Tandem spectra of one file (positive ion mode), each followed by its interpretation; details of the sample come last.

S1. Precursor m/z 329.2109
187.1118 [100] "C13H15O+ (C8H14O2 lost)"
90.9768 [22]
220.9352 [10]
199.1111 [9] "C14H15O+ (C7H14O2 lost)"
329.2100 [8] "precursor"
269.1898 [7] "C19H25O+ (C2H4O2 lost)"
215.2186 [6]
233.9167 [6]
92.0894 [6]
56.0759 [5]
Call: Ion C21H29O3+, likely [M+H]+ of C21H28O3; structure open. A better scan would help confirm this. (p = 0.89). RT 7.1 min.
Ranked candidates for C21H28O3 [M+H]+: methyl 7-oxodehydroabietate, COC(=O)C1(C)CCCC2(C)c3ccc(C(C)C)cc3C(=O)CC12 44%; COC(=O)C1(C)CCCC2(C)c3cc(O)c(C(C)C)cc3C=CC12 9%; C=C(C)c1cc(O)cc2c1CCC1C(C)(C(=O)OC)CCCC21C 8%; something else 39%

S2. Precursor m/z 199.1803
74.0967 [100] "C4H12N+ (C7H11NO lost)"
90.9768 [63]
91.0543 [62] "C7H7+ (C4H16N2O lost)"
117.9596 [59]
100.0758 [33] "C5H10NO+ (C6H13N lost)"
158.1541 [29] "C9H20NO+ (C2H3N lost)"
135.9701 [23]
199.1805 [19] "precursor"
116.9617 [10]
115.9642 [10]
134.9723 [7]
92.0574 [5]
192.9456 [5]
88.8913 [4]
Call: Tentative composition C11H23N2O+. Class: Organic carbonic acids and derivatives. (p = 0.61). RT 7.1 min.
Ranked candidates for C11H22N2O [M+H]+: 3-cyclohexyl-1,1-diethylurea, CCN(CC)C(=O)NC1CCCCC1 49%; something else 51%

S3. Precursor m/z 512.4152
89.0598 [100] "C4H9O2+"
133.0858 [45] "C6H13O3+"
71.0860 [33] "C5H11+"
57.0704 [24] "C4H9+"
85.1013 [11] "C6H13+"
84.0808 [8]
362.1666 [7]
117.0053 [6]
455.3092 [6]
91.9146 [6]
220.9770 [6]
177.1127 [6] "C8H17O4+"
234.1380 [6]
148.8260 [6]
85.9078 [5]
69.9312 [5]
Call: Tentatively Dodecylheptaglycol, CCCCCCCCCCCCOCCOCCOCCOCCOCCOCCOCCO or a related isomer (C26H54O8, [M+NH4]+). (p = 0.50). RT 7.1 min.
Ranked candidates for C26H54O8 [M+NH4]+: Dodecylheptaglycol, CCCCCCCCCCCCOCCOCCOCCOCCOCCOCCOCCO 50%; something else 50%

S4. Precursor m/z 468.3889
89.0598 [100]
133.0859 [37]
71.0859 [24] "C5H11+"
177.1126 [10]
57.0704 [10] "C4H9+"
85.1013 [10] "C6H13+"
451.3676 [6]
320.7730 [6]
155.0114 [6]
236.1628 [5]
Call: Tentatively Hexaethylene glycol monododecyl ether, CCCCCCCCCCCCOCCOCCOCCOCCOCCOCCO or a related isomer (C24H50O7, [M+NH4]+). Class: Organooxygen compounds. (p = 0.55). RT 7.1 min.
Ranked candidates for C24H50O7 [M+NH4]+: Hexaethylene glycol monododecyl ether, CCCCCCCCCCCCOCCOCCOCCOCCOCCOCCO 55%; something else 45%

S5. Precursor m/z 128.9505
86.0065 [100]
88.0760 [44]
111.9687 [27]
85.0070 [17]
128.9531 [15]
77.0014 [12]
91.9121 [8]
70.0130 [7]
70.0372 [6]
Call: Tentative composition C2H3Cl2O2+. Much of the strong signal is not assigned to this ion. RT 7.1 min.

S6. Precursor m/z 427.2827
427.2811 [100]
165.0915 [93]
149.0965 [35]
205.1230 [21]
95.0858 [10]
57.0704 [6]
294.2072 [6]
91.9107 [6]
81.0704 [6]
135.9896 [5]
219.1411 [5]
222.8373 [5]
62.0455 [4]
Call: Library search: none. Tentative formulas, best first: C27H39O4+ 0.31. Fragments with one fitting formula: 149.0965 C10H13O+, 95.0858 C7H11+, 81.0704 C6H9+, 57.0704 C4H9+. RT 7.1 min.

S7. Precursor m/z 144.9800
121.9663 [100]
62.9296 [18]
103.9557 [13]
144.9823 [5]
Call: Reads as inorganic or metal-containing ion. A better scan would help confirm this. (p = 0.78). RT 7.1 min.

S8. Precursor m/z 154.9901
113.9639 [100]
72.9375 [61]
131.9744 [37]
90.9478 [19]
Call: Reads as inorganic or metal-containing ion. (p = 0.80). RT 7.2 min.

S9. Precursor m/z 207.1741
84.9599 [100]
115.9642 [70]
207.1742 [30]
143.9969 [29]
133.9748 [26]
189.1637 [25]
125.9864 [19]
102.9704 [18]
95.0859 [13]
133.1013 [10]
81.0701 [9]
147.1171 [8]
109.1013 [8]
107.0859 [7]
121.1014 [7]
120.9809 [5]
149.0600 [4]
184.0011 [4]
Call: Ion formula C14H23O+; adduct and structure open. Much of the strong signal is not assigned to this ion. RT 7.2 min.

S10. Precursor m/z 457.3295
457.3286 [100] "precursor"
165.0891 [11] "C8H14NaO2+"
439.3173 [5] "C27H44NaO3+ (H2O lost)"
81.0701 [3] "C6H9+"
147.9817 [3]
109.1011 [3] "C8H13+"
371.7858 [2]
Call: Tentative composition C27H46NaO4+. Another ion of the same compound would help confirm this. (p = 0.70). RT 7.2 min.

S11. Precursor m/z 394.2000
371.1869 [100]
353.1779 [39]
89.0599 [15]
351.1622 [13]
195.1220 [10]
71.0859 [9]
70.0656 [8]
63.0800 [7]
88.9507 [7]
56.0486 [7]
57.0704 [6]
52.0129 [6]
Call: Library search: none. No formula scored well. Fragments with one fitting formula: 89.0599 C4H9O2+, 71.0859 C5H11+, 70.0656 C4H8N+, 57.0704 C4H9+. Commonly read as 89.0599 (polyethylene glycol unit), though other structures fit. RT 7.2 min.

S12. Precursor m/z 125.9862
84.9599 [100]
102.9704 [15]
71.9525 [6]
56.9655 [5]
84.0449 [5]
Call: Reads as calcium adduct ion (CaC3H4NO2+). (p = 0.65). RT 7.3 min.

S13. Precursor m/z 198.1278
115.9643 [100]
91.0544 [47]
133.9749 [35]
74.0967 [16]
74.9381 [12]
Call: Ion formula C14H16N+; adduct and structure open. Much of the strong signal is not assigned to this ion. RT 7.3 min.

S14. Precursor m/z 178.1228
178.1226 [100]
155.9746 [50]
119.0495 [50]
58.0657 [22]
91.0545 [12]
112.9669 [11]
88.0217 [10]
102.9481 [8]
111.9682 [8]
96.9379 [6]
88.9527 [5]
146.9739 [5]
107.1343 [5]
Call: Ion formula C11H16NO+; adduct and structure open. RT 7.4 min.

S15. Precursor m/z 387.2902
191.1070 [100] "C12H15O2+ (C13H24O lost)"
175.1116 [45] "C12H15O+"
177.0913 [28] "C11H13O2+"
205.1223 [28] "C13H17O2+ (C12H22O lost)"
151.0755 [27] "C9H11O2+"
387.2901 [26] "precursor"
189.1274 [22] "C13H17O+ (C12H22O2 lost)"
95.0860 [6] "C7H11+"
161.0960 [6] "C11H13O+"
Call: Tentative composition C25H39O3+. (p = 0.89). RT 7.4 min.
Ranked candidates: 11'-Carboxy-gamma-chromanol, Cc1c(O)cc2c(c1C)OC(C)(CCCC(C)CCCC(C)CCC(=O)O)CC2 as [M+H-H2O]+ 25%; CC(=O)C(C)CCCC(C)=CCCC1(C)CCc2c(C)c(O)c(C)c(C)c2O1 as [M+H]+ 6%; something else 69%

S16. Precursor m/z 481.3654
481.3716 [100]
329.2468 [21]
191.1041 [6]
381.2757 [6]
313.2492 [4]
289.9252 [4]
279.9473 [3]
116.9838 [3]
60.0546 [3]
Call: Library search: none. Tentative formulas, best first: C30H50NaO3+ 0.19. RT 7.4 min.

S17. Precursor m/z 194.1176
194.1178 [100] "precursor"
135.0442 [64] "C8H7O2+ (C3H9N lost)"
58.0656 [16] "C3H8N+ (C8H8O2 lost)"
111.9685 [13]
71.9523 [8]
112.9669 [8]
129.9790 [6]
148.9771 [6]
130.9891 [4]
70.9421 [3]
130.9666 [3]
112.9785 [3]
Call: Ion C11H16NO2+, likely [M]+ of C11H16NO2; structure open. (p = 0.75). RT 7.5 min.
Ranked candidates for C11H16NO2 [M]+: (4-carboxyphenyl)methyl-trimethylazanium, C[N+](C)(C)Cc1ccc(C(=O)O)cc1 53%; something else 47%

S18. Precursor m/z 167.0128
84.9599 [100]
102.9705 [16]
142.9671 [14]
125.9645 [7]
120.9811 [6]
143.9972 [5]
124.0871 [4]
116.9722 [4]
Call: Reads as inorganic or metal-containing ion. (p = 0.80). RT 7.5 min.

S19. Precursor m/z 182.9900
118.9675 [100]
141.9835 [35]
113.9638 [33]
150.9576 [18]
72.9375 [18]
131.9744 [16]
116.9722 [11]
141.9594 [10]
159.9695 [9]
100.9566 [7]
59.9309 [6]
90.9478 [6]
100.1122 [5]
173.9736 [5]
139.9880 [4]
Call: Reads as inorganic or metal-containing ion. (p = 0.80). RT 7.5 min.

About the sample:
Source: Rattus norvegicus
Mass spectrometer: Q Exactive
Preparation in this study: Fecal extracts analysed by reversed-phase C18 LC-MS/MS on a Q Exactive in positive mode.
Setting: chronic disruption of rhythms
Treatment: control diet
Material: feces
Study: ONR Primary - Rat - fecal
Keywords: ONR, Stool, metabolomics, sleep, GNPS
